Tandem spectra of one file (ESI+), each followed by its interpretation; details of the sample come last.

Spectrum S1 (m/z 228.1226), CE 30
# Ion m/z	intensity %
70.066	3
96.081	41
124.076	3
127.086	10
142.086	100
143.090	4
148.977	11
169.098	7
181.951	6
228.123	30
Best ion formula, uncertain: C11H18NO4+. tR 2.8 min.
Peaks: 228.123 precursor; 142.086 C7H12NO2+; 96.081 C6H10N+

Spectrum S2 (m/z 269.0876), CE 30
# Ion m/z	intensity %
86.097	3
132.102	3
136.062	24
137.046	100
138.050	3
[M+H]+ of C10H12N4O5; best candidate, uncertain: Inosine, O=c1nc[nH]c2c1ncn2C1OC(CO)C(O)C1O. Likely class: Purine nucleosides. tR 2.9 min.
Possible structures for C10H12N4O5 [M+H]+ (probability): 58% Inosine, O=c1nc[nH]c2c1ncn2C1OC(CO)C(O)C1O; 42% not listed
Peaks: 137.046 C5H5N4O+

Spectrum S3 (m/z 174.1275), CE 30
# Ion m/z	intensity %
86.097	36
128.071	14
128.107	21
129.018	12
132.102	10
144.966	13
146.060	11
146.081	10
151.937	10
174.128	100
Best ion formula, uncertain: C12H16N+. The spectrum may be mixed. tR 2.8 min.

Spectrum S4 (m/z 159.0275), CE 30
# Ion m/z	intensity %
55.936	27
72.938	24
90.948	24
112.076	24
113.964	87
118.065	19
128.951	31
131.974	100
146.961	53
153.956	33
Reads as inorganic or metal-containing ion. The spectrum may be mixed. tR 2.8 min.

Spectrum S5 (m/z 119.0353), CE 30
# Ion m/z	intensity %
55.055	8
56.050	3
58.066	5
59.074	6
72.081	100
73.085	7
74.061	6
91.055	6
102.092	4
No confident formula. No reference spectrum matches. The spectrum may be mixed. tR 2.9 min.

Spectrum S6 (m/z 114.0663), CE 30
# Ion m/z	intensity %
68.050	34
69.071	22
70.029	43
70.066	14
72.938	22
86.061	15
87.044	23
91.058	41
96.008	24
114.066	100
Best ion formula, uncertain: C4H8N3O+. The call may need more than this one scan. The spectrum may be mixed. tR 2.7 min.

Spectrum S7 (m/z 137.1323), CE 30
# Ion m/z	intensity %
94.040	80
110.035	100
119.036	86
Best ion formula, uncertain: C10H17+. A better scan would help confirm this. The spectrum may be mixed. tR 2.8 min.

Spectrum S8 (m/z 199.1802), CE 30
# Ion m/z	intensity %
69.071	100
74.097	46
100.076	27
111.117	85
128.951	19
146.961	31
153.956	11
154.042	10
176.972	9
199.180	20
Likely formula C11H22N2O ([M+H]+, ion C11H23N2O+). The spectrum may be mixed. tR 2.8 min.
Peaks: 199.180 precursor; 111.117 C8H15+; 100.076 C5H10NO+; 74.097 C4H12N+; 69.071 C5H9+

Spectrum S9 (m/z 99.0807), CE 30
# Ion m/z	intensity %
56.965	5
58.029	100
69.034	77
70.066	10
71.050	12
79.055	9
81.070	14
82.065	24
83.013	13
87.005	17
Best ion formula, uncertain: C6H11O+. The spectrum may be mixed. tR 2.8 min.

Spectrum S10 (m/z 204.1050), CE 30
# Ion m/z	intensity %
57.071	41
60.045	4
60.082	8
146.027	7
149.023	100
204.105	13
Best ion formula, uncertain: C9H18NO2S+. The call may need more than this one scan. Much of the strong signal is not assigned to this ion. The spectrum may be mixed. tR 2.8 min.

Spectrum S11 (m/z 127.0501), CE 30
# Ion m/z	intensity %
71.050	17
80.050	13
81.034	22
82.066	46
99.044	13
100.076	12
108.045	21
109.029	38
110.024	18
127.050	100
Likely formula C5H6N2O2 ([M+H]+, ion C5H7N2O2+). The spectrum may be mixed. tR 2.8 min.

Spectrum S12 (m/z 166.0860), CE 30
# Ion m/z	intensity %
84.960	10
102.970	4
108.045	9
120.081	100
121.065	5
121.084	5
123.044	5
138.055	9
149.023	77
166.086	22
Likely Phenylalanine, NC(Cc1ccccc1)C(=O)O (C9H11NO2, [M+H]+). tR 2.8 min.
Possible structures for C9H11NO2 [M+H]+ (probability): 84% Phenylalanine, NC(Cc1ccccc1)C(=O)O; 16% not listed
Peaks: 166.086 precursor; 138.055 C7H8NO2+; 123.044 C7H7O2+; 121.065 C8H9O+; 120.081 C8H10N+ phenylalanine immonium; 108.045 C6H6NO+

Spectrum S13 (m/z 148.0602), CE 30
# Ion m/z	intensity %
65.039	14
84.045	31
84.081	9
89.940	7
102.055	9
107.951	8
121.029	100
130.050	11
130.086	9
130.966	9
Ion formula C5H10NO4+; adduct and structure open. Much of the strong signal is not assigned to this ion. The spectrum may be mixed. tR 2.8 min.

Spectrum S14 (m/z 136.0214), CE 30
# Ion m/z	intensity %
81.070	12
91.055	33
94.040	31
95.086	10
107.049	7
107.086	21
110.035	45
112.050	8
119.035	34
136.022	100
Best ion formula, uncertain: C7H6NS+. The call may need more than this one scan. The spectrum may be mixed. tR 2.8 min.

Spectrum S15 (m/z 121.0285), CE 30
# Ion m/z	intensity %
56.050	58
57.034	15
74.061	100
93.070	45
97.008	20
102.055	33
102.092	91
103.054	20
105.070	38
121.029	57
Best ion formula, uncertain: C7H5O2+. The call may need more than this one scan. Much of the strong signal is not assigned to this ion. The spectrum may be mixed. tR 2.8 min.

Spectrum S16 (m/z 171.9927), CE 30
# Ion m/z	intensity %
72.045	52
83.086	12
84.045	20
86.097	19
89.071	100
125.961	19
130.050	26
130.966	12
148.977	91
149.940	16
No confident formula. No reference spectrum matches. The spectrum may be mixed. tR 2.8 min.

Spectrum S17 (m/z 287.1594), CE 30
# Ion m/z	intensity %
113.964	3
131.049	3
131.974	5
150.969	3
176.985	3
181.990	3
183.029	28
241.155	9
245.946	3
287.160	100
Best ion formula, uncertain: C13H23N2O5+. This ion alone may not settle the call. tR 2.8 min.

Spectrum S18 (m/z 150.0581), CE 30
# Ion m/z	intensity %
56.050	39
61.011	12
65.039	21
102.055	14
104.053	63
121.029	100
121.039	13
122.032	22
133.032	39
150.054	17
Losses from the precursor: NH3 to 133.032, CH2O2 to 104.053. Low-mass fragments fit 102.055 C4H8NO2+. No confident formula. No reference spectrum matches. The spectrum may be mixed. tR 2.9 min.

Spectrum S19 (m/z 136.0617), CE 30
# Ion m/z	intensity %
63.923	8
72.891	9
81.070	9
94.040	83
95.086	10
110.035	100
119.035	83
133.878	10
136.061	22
Ion formula C5H6N5+; adduct and structure open. Likely class: Imidazopyrimidines. A better scan would help confirm this. The spectrum may be mixed. tR 2.9 min.
Peaks: 136.061 precursor; 119.035 C5H3N4+; 94.040 C4H4N3+

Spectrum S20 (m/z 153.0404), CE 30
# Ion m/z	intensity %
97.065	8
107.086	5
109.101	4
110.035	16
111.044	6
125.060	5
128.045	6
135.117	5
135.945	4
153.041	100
Best ion formula, uncertain: C5H5N4O2+. tR 2.8 min.

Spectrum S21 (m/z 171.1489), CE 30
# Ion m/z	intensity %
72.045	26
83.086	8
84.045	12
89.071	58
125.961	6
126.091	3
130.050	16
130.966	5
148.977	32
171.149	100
Best ion formula, uncertain: C9H19N2O+. tR 2.8 min.
Possible structures for C9H18N2O [M+H]+ (probability): 40% 3-Cyclohexyl-1,1-dimethylurea, CN(C)C(=O)NC1CCCCC1; 60% not listed
Peaks: 171.149 precursor; 126.091 C7H12NO+; 89.071 C3H9N2O+; 84.045 C4H6NO+; 83.086 C6H11+; 72.045 C3H6NO+

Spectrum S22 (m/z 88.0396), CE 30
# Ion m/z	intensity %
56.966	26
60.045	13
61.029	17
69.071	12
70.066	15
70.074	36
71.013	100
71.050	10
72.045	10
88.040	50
Losses from the precursor: NH3 to 71.013. Low-mass fragments fit 72.045 C3H6NO+, 71.013 C3H3O2+. No confident formula. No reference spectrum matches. The spectrum may be mixed. tR 2.8 min.

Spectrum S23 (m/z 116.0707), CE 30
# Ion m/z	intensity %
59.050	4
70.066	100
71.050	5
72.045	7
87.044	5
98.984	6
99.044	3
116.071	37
Likely Proline, O=C(O)C1CCCN1 (C5H9NO2, [M+H]+). Likely class: Carboxylic acids and derivatives. tR 2.8 min.
Possible structures for C5H9NO2 [M+H]+ (probability): 81% Proline, O=C(O)C1CCCN1; 19% not listed
Peaks: 116.071 precursor; 87.044 C4H7O2+; 72.045 C3H6NO+; 71.050 C4H7O+; 70.066 C4H8N+ pyrrolinium (proline/pyrrolidine immonium)

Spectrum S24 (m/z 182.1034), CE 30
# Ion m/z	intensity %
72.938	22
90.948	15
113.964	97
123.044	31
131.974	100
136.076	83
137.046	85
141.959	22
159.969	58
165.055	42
Losses from the precursor: C2H7N to 137.046. Low-mass fragments fit 137.046 C5H5N4O+, 136.076 C8H10NO+, 123.044 C7H7O2+. Often a marker: 136.076 (tyrosine immonium); isomers are possible. No confident formula. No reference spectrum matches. The spectrum may be mixed. tR 2.8 min.

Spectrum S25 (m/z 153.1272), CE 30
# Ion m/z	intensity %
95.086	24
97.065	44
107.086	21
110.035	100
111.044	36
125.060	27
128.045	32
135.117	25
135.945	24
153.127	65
Ion formula C10H17O+; adduct and structure open. The spectrum may be mixed. tR 2.8 min.

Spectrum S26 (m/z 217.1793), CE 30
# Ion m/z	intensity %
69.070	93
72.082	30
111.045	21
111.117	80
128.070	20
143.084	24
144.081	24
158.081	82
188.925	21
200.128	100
Low-mass fragments fit 111.117 C8H15+, 69.070 C5H9+. No confident formula. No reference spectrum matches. tR 2.8 min.

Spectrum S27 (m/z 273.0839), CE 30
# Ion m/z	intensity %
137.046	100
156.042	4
[2M+H]+ of C5H4N4O; best candidate, uncertain: Hypoxanthine, Oc1ncnc2nc[nH]c12. This ion alone may not settle the call. tR 2.8 min.
Peaks: 137.046 C5H5N4O+

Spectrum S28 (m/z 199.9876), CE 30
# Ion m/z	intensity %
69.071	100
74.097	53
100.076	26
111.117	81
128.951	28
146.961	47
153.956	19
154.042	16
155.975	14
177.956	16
Likely iron adduct ion: FeC5H8N2O3+. tR 2.8 min.

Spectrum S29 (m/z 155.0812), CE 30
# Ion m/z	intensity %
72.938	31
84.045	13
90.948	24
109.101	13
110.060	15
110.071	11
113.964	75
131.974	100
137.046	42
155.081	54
Best ion formula, uncertain: C7H11N2O2+. This ion alone may not settle the call. Much of the strong signal is not assigned to this ion. The spectrum may be mixed. tR 2.8 min.

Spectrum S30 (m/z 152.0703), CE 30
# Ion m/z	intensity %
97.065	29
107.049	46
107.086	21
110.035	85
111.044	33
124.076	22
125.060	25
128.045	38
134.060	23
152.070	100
Ion formula C8H10NO2+; adduct and structure open. The spectrum may be mixed. tR 2.8 min.
Peaks: 152.070 precursor; 134.060 C8H8NO+; 125.060 C7H9O2+; 124.076 C7H10NO+; 111.044 C6H7O2+; 107.049 C7H7O+; 97.065 C6H9O+

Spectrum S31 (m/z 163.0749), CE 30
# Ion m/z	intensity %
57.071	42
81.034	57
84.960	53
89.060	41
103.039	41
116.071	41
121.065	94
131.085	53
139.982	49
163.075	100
Losses from the precursor: C2H2O to 121.065. Low-mass fragments fit 131.085 C10H11+, 121.065 C8H9O+, 89.060 C4H9O2+, 81.034 C5H5O+. Often a marker: 89.060 (polyethylene glycol unit); isomers are possible. No confident formula. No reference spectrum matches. The spectrum may be mixed. tR 2.8 min.

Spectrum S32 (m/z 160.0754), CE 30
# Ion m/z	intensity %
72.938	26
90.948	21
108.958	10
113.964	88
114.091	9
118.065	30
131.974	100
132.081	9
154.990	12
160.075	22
Best ion formula, uncertain: C10H10NO+. The call may need more than this one scan. Much of the strong signal is not assigned to this ion. The spectrum may be mixed. tR 2.9 min.

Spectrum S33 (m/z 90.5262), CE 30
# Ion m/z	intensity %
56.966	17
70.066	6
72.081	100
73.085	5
No confident formula. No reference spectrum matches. The spectrum may be mixed. tR 2.8 min.

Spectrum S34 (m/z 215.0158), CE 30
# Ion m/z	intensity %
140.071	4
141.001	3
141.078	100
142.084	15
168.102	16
Ion formula C6H8NaO7+; adduct and structure open. This ion alone may not settle the call. Much of the strong signal is not assigned to this ion. The spectrum may be mixed. tR 2.8 min.

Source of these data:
Sample origin: Mus musculus
Acquired on: Thermo Q Exactive Orbitrap
Run details: time: day 21 after surgery; method: positive mode; material: kidney; strain: C57BL/6; treatment: unilateral ischemia-reperfusion (UIR); chromatography: Reversed phase; ACQUITY UPLC® HSS T3 column
Project: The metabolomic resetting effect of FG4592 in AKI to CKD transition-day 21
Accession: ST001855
